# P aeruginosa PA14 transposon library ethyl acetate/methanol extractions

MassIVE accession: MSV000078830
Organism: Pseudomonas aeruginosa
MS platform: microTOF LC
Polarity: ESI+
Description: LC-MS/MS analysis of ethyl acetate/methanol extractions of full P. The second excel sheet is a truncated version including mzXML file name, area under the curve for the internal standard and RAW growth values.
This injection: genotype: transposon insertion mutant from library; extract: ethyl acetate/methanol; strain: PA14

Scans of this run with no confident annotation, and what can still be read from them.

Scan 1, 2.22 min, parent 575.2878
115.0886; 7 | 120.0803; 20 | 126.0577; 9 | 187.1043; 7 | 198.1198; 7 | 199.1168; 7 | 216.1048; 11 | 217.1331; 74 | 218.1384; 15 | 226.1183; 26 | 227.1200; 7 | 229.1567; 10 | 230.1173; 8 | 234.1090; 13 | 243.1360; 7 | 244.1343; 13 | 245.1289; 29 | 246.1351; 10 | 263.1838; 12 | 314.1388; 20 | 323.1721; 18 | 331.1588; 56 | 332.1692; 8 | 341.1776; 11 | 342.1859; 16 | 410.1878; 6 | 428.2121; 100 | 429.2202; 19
[M+H]+ of C27H38N6O8; a weak lead is NC(=O)CCC(NC(=O)C1CCCN1C(=O)C1CCCN1C(=O)C(N)Cc1ccccc1)C(=O)NC(CO)C(=O)O or something close to it. This scan alone may not settle the call.
Candidates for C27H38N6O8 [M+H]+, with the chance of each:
  60% NC(=O)CCC(NC(=O)C1CCCN1C(=O)C1CCCN1C(=O)C(N)Cc1ccccc1)C(=O)NC(CO)C(=O)O
  40% other
Assigned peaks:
  120.0803 = C8H10N+
  217.1331 = C13H17N2O+
  226.1183 = C10H16N3O3+
  230.1173 = C14H16NO2+
  234.1090 = C8H16N3O5+
  244.1343 = C15H18NO2+
  245.1289 = C14H17N2O2+

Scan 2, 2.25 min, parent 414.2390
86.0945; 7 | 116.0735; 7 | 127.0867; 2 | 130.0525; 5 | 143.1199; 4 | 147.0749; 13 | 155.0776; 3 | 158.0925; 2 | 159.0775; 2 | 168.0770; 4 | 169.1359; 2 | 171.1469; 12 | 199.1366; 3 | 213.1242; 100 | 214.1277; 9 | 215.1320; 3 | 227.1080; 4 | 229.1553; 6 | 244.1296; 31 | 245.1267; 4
Likely formula C18H31N5O6 ([M+H]+, ion C18H32N5O6+). Class: Polypeptides. This scan alone may not settle the call.
Candidates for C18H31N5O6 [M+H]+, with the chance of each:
  10% CCC(C)C(NC(=O)CN)C(=O)N1CCCC1C(=O)NC(CCC(N)=O)C(=O)O (in silico)
  4% CC(C)CC(NC(=O)CN)C(=O)N1CCCC1C(=O)NC(CCC(N)=O)C(=O)O (in silico)
  86% other
Assigned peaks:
  86.0945 = C5H12N+
  168.0770 = C7H10N3O2+
  213.1242 = C10H17N2O3+
  229.1553 = C11H21N2O3+
  244.1296 = C10H18N3O4+

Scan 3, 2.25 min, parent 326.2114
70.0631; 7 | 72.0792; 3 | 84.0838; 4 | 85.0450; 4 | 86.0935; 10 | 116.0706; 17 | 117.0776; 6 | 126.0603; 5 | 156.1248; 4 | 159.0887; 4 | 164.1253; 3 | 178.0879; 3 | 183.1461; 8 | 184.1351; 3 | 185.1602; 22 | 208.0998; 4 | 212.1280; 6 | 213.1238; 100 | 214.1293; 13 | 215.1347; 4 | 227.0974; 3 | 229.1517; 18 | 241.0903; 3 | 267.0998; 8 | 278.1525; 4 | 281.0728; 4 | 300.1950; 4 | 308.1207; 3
Likely formula C16H27N3O4 ([M+H]+, ion C16H28N3O4+). This scan alone may not settle the call.
Candidates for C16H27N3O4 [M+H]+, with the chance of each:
  24% Ile-Pro-Pro, CCC(C)C(N)C(=O)N1CCCC1C(=O)N1CCCC1C(=O)O
  21% Leu-Pro-Pro, CC(C)CC(N)C(=O)N1CCCC1C(=O)N1CCCC1C(=O)O
  55% other
Assigned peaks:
  116.0706 = C5H10NO2+
  212.1280 = C11H18NO3+
  213.1238 = C10H17N2O3+
  278.1525 = C14H20N3O3+
  300.1950 = C14H26N3O4+

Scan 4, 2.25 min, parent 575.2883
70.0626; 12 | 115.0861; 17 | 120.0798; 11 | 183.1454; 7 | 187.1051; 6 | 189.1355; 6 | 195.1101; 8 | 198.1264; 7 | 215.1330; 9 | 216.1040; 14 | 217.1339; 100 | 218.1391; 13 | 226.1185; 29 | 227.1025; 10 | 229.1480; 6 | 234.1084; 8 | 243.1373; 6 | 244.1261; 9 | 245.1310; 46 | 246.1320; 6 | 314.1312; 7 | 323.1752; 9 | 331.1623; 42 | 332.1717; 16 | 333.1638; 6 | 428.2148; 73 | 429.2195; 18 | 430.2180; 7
[M+H]+ of C27H38N6O8; a weak lead is NC(=O)CCC(NC(=O)C1CCCN1C(=O)C1CCCN1C(=O)C(N)Cc1ccccc1)C(=O)NC(CO)C(=O)O or something close to it. Class: Polypeptides. This scan alone may not settle the call.
Candidates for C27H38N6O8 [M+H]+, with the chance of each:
  64% NC(=O)CCC(NC(=O)C1CCCN1C(=O)C1CCCN1C(=O)C(N)Cc1ccccc1)C(=O)NC(CO)C(=O)O
  36% other
Assigned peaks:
  115.0861 = C5H11N2O+
  120.0798 = C8H10N+
  189.1355 = C7H17N4O2+
  198.1264 = C14H16N+
  216.1040 = C13H14NO2+
  217.1339 = C13H17N2O+
  226.1185 = C10H16N3O3+
  234.1084 = C8H16N3O5+
  244.1261 = C5H18N5O6+
  323.1752 = C20H23N2O2+

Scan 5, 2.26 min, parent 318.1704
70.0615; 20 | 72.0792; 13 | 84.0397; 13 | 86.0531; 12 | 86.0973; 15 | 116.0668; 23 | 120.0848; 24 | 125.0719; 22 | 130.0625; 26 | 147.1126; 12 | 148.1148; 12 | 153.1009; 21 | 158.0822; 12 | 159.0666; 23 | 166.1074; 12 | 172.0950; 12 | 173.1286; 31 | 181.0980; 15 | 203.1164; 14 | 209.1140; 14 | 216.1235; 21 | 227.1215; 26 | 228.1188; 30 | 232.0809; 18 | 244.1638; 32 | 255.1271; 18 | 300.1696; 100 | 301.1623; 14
Ion formula probably C18H24NO4+. This scan alone may not settle the call. Much of the strong signal is not assigned to this ion.

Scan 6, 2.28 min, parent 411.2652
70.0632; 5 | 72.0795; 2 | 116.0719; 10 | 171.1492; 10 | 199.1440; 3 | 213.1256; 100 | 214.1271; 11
Likely CC(C)C(N)C(=O)NC(C(=O)N1CCCC1C(=O)N1CCCC1C(=O)O)C(C)C or a close isomer (C20H34N4O5, [M+H]+). Class: Polypeptides.
Candidates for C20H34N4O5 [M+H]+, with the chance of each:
  78% CC(C)C(N)C(=O)NC(C(=O)N1CCCC1C(=O)N1CCCC1C(=O)O)C(C)C
  22% other
Assigned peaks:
  70.0632 = C4H8N+
  116.0719 = C5H10NO2+
  171.1492 = C9H19N2O+

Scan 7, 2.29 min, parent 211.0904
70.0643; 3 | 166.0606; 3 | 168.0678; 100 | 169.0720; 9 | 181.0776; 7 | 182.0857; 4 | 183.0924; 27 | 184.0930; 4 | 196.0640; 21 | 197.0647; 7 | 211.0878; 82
The ion is C10H15N2OS+. Another ion of the same compound would help confirm this. Much of the strong signal is not assigned to this ion.

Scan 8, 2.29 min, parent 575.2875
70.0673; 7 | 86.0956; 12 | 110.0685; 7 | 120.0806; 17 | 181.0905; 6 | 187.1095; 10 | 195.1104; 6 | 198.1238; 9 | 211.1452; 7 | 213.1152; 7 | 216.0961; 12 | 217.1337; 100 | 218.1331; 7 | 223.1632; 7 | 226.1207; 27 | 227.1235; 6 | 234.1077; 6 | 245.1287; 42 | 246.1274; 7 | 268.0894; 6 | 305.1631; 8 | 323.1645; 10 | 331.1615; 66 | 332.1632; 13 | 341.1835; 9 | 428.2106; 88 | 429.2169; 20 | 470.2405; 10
[M+H]+ of C27H38N6O8; a weak lead is NC(=O)CCC(NC(=O)C1CCCN1C(=O)C1CCCN1C(=O)C(N)Cc1ccccc1)C(=O)NC(CO)C(=O)O or something close to it. This scan alone may not settle the call.
Candidates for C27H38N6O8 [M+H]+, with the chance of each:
  60% NC(=O)CCC(NC(=O)C1CCCN1C(=O)C1CCCN1C(=O)C(N)Cc1ccccc1)C(=O)NC(CO)C(=O)O
  40% other
Assigned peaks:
  86.0956 = C5H12N+
  120.0806 = C8H10N+
  198.1238 = C9H16N3O2+
  211.1452 = C11H19N2O2+
  217.1337 = C13H17N2O+
  234.1077 = C8H16N3O5+
  245.1287 = C14H17N2O2+
  246.1274 = C18H16N+
  470.2405 = C24H32N5O5+

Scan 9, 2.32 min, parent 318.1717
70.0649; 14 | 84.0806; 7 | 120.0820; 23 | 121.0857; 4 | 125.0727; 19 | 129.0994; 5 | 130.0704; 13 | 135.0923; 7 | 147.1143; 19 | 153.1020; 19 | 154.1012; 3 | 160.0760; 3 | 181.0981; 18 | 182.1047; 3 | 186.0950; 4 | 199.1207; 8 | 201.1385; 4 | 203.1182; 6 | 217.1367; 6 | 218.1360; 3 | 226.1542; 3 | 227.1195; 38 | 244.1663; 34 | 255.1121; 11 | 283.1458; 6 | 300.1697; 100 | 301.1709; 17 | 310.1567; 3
Ion formula probably C18H24NO4+. This scan alone may not settle the call. Much of the strong signal is not assigned to this ion.

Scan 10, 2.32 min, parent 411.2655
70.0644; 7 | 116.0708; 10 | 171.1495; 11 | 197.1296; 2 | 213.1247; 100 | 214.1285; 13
Likely CC(C)C(N)C(=O)NC(C(=O)N1CCCC1C(=O)N1CCCC1C(=O)O)C(C)C or a close isomer (C20H34N4O5, [M+H]+). Class: Polypeptides.
Candidates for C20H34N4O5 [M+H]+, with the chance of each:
  77% CC(C)C(N)C(=O)NC(C(=O)N1CCCC1C(=O)N1CCCC1C(=O)O)C(C)C
  23% other
Assigned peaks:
  70.0644 = C4H8N+
  116.0708 = C5H10NO2+
  171.1495 = C9H19N2O+
  213.1247 = C10H17N2O3+

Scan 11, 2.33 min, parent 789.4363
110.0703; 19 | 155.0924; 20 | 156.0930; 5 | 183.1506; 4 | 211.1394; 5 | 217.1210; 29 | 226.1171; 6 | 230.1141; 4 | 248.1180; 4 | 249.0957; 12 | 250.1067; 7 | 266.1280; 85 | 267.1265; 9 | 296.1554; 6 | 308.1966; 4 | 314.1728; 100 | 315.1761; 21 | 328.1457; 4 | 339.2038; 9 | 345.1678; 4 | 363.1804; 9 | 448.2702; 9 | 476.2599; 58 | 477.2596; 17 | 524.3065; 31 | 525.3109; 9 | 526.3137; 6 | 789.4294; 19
Likely formula C36H56N10O10 ([M+H]+, ion C36H57N10O10+). Class: Polypeptides.
Candidates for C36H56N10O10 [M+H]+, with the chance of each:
  8% CCC(C)C(NC(=O)C1CCCN1C(=O)C(CCC(N)=O)NC(=O)C(N)Cc1cnc[nH]1)C(=O)N1CCCC1C(=O)N1CCCC1C(=O)NC(C(=O)O)C(C)O (in silico)
  6% CC(C)CC(NC(=O)C1CCCN1C(=O)C(CCC(N)=O)NC(=O)C(N)Cc1cnc[nH]1)C(=O)N1CCCC1C(=O)N1CCCC1C(=O)NC(C(=O)O)C(C)O (in silico)
  86% other
Assigned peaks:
  110.0703 = C5H8N3+
  155.0924 = C6H11N4O+
  266.1280 = C16H16N3O+
  789.4294 = C36H57N10O10+ precursor

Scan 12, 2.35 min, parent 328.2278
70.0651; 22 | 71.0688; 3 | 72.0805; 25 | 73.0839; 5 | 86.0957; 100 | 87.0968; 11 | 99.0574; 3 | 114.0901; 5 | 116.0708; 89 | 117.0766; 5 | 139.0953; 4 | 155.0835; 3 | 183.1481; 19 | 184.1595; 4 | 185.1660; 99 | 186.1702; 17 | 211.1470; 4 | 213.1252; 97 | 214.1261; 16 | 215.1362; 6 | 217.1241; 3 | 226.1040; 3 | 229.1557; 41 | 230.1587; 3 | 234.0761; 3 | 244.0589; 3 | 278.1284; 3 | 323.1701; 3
Ion formula probably C16H30N3O4+. This scan alone may not settle the call.
Candidates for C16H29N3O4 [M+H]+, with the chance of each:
  10% Ile-Pro-Val, CCC(C)C(N)C(=O)N1CCCC1C(=O)NC(C(=O)O)C(C)C
  3% Leu-Pro-Val, CC(C)CC(N)C(=O)N1CCCC1C(=O)NC(C(=O)O)C(C)C
  87% other
Assigned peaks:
  70.0651 = C4H8N+
  72.0805 = C4H10N+
  86.0957 = C5H12N+
  114.0901 = C6H12NO+
  116.0708 = C5H10NO2+
  183.1481 = C10H19N2O+
  185.1660 = C10H21N2O+
  229.1557 = C11H21N2O3+

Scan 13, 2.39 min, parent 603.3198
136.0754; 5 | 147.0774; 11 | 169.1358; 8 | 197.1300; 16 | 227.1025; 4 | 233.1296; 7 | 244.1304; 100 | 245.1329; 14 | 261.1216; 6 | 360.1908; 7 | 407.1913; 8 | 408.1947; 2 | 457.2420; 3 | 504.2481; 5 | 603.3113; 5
Likely CC(C)C(N)C(=O)N1CCCC1C(=O)NC(Cc1ccc(O)cc1)C(=O)N1CCCC1C(=O)NC(CCC(N)=O)C(=O)O or a close isomer (C29H42N6O8, [M+H]+).
Candidates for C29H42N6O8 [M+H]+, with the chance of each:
  78% CC(C)C(N)C(=O)N1CCCC1C(=O)NC(Cc1ccc(O)cc1)C(=O)N1CCCC1C(=O)NC(CCC(N)=O)C(=O)O
  22% other
Assigned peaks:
  136.0754 = C8H10NO+
  147.0774 = C5H11N2O3+
  197.1300 = C10H17N2O2+
  504.2481 = C24H34N5O7+
  603.3113 = C29H43N6O8+ precursor

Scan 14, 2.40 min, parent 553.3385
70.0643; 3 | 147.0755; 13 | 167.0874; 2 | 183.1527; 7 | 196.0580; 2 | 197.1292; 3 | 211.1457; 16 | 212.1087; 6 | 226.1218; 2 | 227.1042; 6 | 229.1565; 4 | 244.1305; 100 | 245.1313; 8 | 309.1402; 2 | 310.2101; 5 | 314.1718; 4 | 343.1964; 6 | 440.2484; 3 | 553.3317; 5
[M+H]+ of C26H44N6O7; a weak lead is CC(C)CC(N)C(=O)N1CCCC1C(=O)NC(C(=O)N1CCCC1C(=O)NC(CCC(N)=O)C(=O)O)C(C)C or something close to it.
Candidates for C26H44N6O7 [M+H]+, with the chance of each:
  52% CC(C)CC(N)C(=O)N1CCCC1C(=O)NC(C(=O)N1CCCC1C(=O)NC(CCC(N)=O)C(=O)O)C(C)C
  7% CCC(C)C(N)C(=O)N1CCCC1C(=O)NC(C(=O)N1CCCC1C(=O)NC(CCC(N)=O)C(=O)O)C(C)C (in silico)
  41% other
Assigned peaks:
  147.0755 = C5H11N2O3+
  212.1087 = C14H14NO+
  553.3317 = C26H45N6O7+ precursor

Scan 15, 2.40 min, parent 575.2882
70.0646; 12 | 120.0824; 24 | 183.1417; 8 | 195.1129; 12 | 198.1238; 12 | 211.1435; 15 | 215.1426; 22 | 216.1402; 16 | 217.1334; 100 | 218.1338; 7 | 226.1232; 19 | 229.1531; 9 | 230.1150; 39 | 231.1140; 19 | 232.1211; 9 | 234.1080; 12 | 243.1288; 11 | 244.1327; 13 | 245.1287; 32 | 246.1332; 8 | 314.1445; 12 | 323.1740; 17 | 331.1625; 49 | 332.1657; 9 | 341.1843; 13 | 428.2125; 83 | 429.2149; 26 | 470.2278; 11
[M+H]+ of C27H38N6O8; a weak lead is NC(=O)CCC(NC(=O)C1CCCN1C(=O)C1CCCN1C(=O)C(N)Cc1ccccc1)C(=O)NC(CO)C(=O)O or something close to it. Class: Polypeptides. This scan alone may not settle the call.
Candidates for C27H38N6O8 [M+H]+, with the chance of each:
  69% NC(=O)CCC(NC(=O)C1CCCN1C(=O)C1CCCN1C(=O)C(N)Cc1ccccc1)C(=O)NC(CO)C(=O)O
  31% other
Assigned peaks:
  70.0646 = C4H8N+
  120.0824 = C8H10N+
  195.1129 = C10H15N2O2+
  198.1238 = C9H16N3O2+
  211.1435 = C11H19N2O2+
  215.1426 = C15H19O+
  216.1402 = C14H18NO+
  217.1334 = C13H17N2O+
  226.1232 = C15H16NO+
  229.1531 = C11H21N2O3+
  234.1080 = C8H16N3O5+
  243.1288 = C6H19N4O6+
  244.1327 = C15H18NO2+
  245.1287 = C14H17N2O2+
  314.1445 = C12H20N5O5+
